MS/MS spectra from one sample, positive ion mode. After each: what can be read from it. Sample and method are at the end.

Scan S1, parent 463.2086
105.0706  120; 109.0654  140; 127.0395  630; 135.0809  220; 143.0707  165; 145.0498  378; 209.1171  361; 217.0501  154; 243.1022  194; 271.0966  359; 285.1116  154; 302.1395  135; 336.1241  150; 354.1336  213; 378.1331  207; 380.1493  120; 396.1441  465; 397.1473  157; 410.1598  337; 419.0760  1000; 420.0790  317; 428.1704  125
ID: By mass alone: 127.0395 C6H7O3+, 109.0654 C7H9O+, 105.0706 C8H9+. No confident formula. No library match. Elutes at 5.9 min.

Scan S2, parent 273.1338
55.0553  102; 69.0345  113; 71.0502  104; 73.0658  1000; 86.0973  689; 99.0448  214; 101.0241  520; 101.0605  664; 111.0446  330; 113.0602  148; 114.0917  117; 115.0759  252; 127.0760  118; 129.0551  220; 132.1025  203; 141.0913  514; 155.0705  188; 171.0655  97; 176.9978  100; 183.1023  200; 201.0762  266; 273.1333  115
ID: Precursor loses C5H8O4 to 141.0913, C6H10O4 to 127.0760. By mass alone: 132.1025 C6H14NO2+, 129.0551 C6H9O3+, 127.0760 C7H11O2+, 115.0759 C6H11O2+, 113.0602 C6H9O2+, 111.0446 C6H7O2+, 101.0605 C5H9O2+, 101.0241 C4H5O3+, 99.0448 C5H7O2+, 86.0973 C5H12N+, 73.0658 C4H9O+, 71.0502 C4H7O+, 69.0345 C4H5O+. No confident formula. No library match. Elutes at 5.9 min.

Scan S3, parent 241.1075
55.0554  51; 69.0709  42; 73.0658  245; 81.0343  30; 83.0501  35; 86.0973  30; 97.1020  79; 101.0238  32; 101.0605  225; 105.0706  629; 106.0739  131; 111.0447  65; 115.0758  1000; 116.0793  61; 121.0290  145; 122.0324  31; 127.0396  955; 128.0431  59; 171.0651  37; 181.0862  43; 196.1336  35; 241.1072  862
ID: Tentative composition C12H17O5+. (p = 0.61). Elutes at 5.8 min.
Peaks: 241.1072 = C12H17O5+ precursor; 181.0862 = C10H13O3+ (loss of C2H4O2); 127.0396 = C6H7O3+; 121.0290 = C7H5O2+; 115.0758 = C6H11O2+; 111.0447 = C6H7O2+; 105.0706 = C8H9+; 101.0605 = C5H9O2+; 97.1020 = C7H13+; 73.0658 = C4H9O+; 69.0709 = C5H9+; 55.0554 = C4H7+

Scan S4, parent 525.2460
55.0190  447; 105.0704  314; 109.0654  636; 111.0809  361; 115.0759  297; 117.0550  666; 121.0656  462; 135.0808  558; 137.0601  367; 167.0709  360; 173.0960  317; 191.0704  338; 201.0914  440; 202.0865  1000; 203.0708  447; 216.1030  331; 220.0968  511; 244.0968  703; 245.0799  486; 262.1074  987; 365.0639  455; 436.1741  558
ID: By mass alone: 117.0550 C5H9O3+, 115.0759 C6H11O2+, 111.0809 C7H11O+, 109.0654 C7H9O+, 105.0704 C8H9+. No confident formula. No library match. Elutes at 5.9 min.

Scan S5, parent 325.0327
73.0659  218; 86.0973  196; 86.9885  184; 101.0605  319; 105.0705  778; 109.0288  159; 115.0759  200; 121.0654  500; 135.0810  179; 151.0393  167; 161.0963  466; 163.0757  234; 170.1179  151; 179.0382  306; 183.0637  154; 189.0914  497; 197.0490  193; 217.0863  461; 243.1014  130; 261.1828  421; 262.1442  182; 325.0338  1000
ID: By mass alone: 115.0759 C6H11O2+, 109.0288 C6H5O2+, 105.0705 C8H9+, 101.0605 C5H9O2+, 86.0973 C5H12N+, 73.0659 C4H9O+. No confident formula. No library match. Elutes at 5.9 min.

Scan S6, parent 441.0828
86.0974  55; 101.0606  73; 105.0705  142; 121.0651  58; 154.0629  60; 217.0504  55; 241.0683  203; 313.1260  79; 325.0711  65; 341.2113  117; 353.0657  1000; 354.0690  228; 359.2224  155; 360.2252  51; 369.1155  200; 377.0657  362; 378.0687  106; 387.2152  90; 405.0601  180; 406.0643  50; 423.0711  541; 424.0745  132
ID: By mass alone: 105.0705 C8H9+, 101.0606 C5H9O2+, 86.0974 C5H12N+. No confident formula. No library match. Elutes at 5.9 min.

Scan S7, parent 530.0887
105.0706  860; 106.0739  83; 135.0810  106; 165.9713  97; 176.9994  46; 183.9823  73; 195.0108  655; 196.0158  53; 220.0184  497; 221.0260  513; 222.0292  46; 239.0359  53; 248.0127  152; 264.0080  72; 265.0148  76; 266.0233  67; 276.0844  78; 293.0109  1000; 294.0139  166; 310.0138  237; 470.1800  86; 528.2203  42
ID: By mass alone: 105.0706 C8H9+. No confident formula. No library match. Elutes at 5.8 min.

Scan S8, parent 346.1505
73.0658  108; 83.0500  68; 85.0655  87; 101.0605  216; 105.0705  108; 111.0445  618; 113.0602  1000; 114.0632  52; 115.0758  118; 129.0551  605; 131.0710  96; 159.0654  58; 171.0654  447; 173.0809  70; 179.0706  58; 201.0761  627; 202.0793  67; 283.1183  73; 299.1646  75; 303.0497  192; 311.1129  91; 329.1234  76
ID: Tentative formulas, best first: C15H24NO8+ 0.62. The first would be C15H20O8 as [M+NH4]+. If C15H24NO8+: peaks explained: 329.1234 C15H21O8+, 311.1129 C15H19O7+, 283.1183 C14H19O6+, 201.0761 C9H13O5+, 179.0706 C10H11O3+, 173.0809 C8H13O4+, 171.0654 C8H11O4+, 159.0654 C7H11O4+, 131.0710 C6H11O3+, 129.0551 C6H9O3+, 115.0758 C6H11O2+, 113.0602 C6H9O2+, 111.0445 C6H7O2+, 105.0705 C8H9+, 101.0605 C5H9O2+, 85.0655 C5H9O+, 83.0500 C5H7O+, 73.0658 C4H9O+. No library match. Elutes at 5.9 min.

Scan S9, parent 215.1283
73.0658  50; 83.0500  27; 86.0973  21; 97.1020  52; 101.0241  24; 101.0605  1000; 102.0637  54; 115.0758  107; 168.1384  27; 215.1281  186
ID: Tentative composition C11H19O4+. (p = 0.53). Elutes at 5.9 min.
Peaks: 215.1281 = C11H19O4+ precursor; 115.0758 = C6H11O2+; 101.0605 = C5H9O2+; 97.1020 = C7H13+; 73.0658 = C4H9O+

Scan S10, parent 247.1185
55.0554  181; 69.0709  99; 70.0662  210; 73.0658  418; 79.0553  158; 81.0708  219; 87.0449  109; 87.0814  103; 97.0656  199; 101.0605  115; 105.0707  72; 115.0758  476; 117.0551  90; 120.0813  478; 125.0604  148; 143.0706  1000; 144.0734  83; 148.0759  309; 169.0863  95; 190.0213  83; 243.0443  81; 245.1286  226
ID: Precursor loses C5H8O4 to 115.0758, C6H10O4 to 101.0605. By mass alone: 125.0604 C7H9O2+, 120.0813 C8H10N+, 117.0551 C5H9O3+, 115.0758 C6H11O2+, 101.0605 C5H9O2+, 97.0656 C6H9O+, 87.0814 C5H11O+, 87.0449 C4H7O2+, 81.0708 C6H9+, 79.0553 C6H7+, 73.0658 C4H9O+, 70.0662 C4H8N+, 69.0709 C5H9+. No confident formula. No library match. Elutes at 5.8 min.

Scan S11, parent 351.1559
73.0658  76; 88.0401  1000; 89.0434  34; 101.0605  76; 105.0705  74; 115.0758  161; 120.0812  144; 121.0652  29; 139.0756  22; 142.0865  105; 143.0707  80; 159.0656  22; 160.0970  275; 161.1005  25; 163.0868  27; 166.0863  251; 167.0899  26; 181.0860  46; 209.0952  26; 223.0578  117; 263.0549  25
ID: By mass alone: 143.0707 C7H11O3+, 120.0812 C8H10N+, 115.0758 C6H11O2+, 105.0705 C8H9+, 101.0605 C5H9O2+, 88.0401 C3H6NO2+, 73.0658 C4H9O+. Tentative formulas, best first: C17H23N2O6+ 0.13. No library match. Elutes at 5.9 min.

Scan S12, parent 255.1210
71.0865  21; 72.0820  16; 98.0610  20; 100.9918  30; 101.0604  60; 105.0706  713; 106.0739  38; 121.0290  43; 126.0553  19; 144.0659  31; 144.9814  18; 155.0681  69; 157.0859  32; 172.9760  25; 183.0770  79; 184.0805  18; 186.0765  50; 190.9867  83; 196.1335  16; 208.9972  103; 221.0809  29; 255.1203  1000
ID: By mass alone: 105.0706 C8H9+, 101.0604 C5H9O2+. No confident formula. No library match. Elutes at 5.8 min.

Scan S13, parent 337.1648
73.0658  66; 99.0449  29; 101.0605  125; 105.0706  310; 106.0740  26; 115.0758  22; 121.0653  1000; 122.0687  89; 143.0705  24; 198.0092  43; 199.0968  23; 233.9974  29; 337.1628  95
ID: C18H25O6+; most likely C18H24O6 as [M+H]+. No structure assigned. (p = 0.87). Elutes at 5.9 min.
Peaks: 337.1628 = C18H25O6+ precursor; 105.0706 = C8H9+; 101.0605 = C5H9O2+; 73.0658 = C4H9O+

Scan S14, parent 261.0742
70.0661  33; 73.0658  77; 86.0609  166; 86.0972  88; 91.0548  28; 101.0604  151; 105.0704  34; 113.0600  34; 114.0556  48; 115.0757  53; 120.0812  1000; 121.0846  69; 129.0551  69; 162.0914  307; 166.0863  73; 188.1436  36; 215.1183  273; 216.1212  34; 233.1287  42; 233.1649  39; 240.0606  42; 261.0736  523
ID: By mass alone: 129.0551 C6H9O3+, 101.0604 C5H9O2+, 86.0972 C5H12N+, 86.0609 C4H8NO+, 73.0658 C4H9O+. No confident formula. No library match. Elutes at 5.8 min.

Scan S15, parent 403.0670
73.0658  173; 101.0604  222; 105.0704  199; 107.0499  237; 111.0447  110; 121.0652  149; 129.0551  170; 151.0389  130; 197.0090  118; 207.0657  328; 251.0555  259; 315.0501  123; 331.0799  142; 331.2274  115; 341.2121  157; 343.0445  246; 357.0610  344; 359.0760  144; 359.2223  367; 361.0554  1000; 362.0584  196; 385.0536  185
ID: By mass alone: 129.0551 C6H9O3+, 111.0447 C6H7O2+, 107.0499 C7H7O+, 105.0704 C8H9+, 101.0604 C5H9O2+, 73.0658 C4H9O+. No confident formula. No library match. Elutes at 5.9 min.

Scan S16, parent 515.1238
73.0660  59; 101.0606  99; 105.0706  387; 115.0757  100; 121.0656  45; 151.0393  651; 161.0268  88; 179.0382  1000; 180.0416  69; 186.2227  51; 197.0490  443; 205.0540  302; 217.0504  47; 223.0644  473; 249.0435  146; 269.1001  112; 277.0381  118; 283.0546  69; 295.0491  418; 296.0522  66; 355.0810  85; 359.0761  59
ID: By mass alone: 105.0706 C8H9+, 101.0606 C5H9O2+. Tentative formulas, best first: C22H27O12S+ 0.11. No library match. Elutes at 5.8 min.

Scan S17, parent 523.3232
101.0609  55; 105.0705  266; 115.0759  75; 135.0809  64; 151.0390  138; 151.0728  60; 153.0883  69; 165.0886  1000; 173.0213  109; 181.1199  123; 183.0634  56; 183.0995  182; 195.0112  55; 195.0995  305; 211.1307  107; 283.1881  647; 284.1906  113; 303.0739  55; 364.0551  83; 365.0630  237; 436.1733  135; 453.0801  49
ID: By mass alone: 115.0759 C6H11O2+, 105.0705 C8H9+, 101.0609 C5H9O2+. No confident formula. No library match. Elutes at 5.8 min.

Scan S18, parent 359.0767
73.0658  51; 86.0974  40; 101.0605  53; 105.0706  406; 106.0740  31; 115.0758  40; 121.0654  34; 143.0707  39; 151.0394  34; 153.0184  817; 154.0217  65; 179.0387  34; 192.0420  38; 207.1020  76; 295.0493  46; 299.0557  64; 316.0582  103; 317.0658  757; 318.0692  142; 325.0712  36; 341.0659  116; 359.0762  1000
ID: Tentative composition C18H15O8+. (p = 0.65). Elutes at 5.9 min.
Peaks: 359.0762 = C18H15O8+ precursor; 341.0659 = C18H13O7+ (loss of H2O); 317.0658 = C16H13O7+ (loss of C2H2O); 316.0582 = C16H12O7+•; 299.0557 = C16H11O6+ (loss of C2H4O2); 153.0184 = C7H5O4+; 151.0394 = C8H7O3+; 105.0706 = C8H9+

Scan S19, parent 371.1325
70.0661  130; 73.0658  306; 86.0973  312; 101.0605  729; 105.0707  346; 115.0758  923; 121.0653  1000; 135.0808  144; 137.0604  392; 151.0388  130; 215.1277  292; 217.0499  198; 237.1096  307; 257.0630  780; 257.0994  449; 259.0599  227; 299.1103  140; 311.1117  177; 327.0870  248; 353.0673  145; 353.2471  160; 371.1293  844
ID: Precursor loses C2H4O2 to 311.1117. By mass alone: 115.0758 C6H11O2+, 105.0707 C8H9+, 101.0605 C5H9O2+, 86.0973 C5H12N+, 73.0658 C4H9O+, 70.0661 C4H8N+. No confident formula. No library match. Elutes at 5.8 min.

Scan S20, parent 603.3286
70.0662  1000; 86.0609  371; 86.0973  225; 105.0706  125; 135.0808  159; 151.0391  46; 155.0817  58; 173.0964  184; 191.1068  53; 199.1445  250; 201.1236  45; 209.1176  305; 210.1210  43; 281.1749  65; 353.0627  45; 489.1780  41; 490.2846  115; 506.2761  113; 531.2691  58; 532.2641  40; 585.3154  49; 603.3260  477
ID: By mass alone: 105.0706 C8H9+, 86.0973 C5H12N+, 86.0609 C4H8NO+, 70.0662 C4H8N+. Tentative formulas, best first: C32H47N2O9+ 0.20. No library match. Elutes at 5.9 min.

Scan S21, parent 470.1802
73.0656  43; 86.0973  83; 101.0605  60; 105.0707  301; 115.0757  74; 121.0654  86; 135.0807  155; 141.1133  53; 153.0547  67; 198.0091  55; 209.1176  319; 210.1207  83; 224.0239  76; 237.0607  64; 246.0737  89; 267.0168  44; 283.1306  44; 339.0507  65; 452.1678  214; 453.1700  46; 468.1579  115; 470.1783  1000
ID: By mass alone: 141.1133 C6H13N4+, 115.0757 C6H11O2+, 105.0707 C8H9+, 101.0605 C5H9O2+, 86.0973 C5H12N+, 73.0656 C4H9O+. No confident formula. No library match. Elutes at 5.8 min.

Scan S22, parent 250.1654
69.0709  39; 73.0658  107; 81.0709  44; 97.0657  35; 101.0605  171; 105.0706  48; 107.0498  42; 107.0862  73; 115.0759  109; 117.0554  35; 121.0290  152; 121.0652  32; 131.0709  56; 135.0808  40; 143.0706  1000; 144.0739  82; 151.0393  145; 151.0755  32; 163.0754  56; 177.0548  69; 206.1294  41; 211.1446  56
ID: Tentative composition C11H24NO5+. Some main peaks are unassigned, so the spectrum may be mixed. Elutes at 5.9 min.

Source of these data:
Source: Fusarium fujikuroi
Instrument: Q Exactive
Study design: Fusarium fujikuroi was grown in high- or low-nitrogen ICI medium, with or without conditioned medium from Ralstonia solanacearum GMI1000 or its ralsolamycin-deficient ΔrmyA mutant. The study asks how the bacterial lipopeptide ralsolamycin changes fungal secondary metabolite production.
This injection: treatment: conditioned medium of R. solanacearum GMI1000 (ralsolamycin producer); material: culture extract; medium: low-nitrogen ICI medium (6 mM NH4NO3)
Title: Fusarium
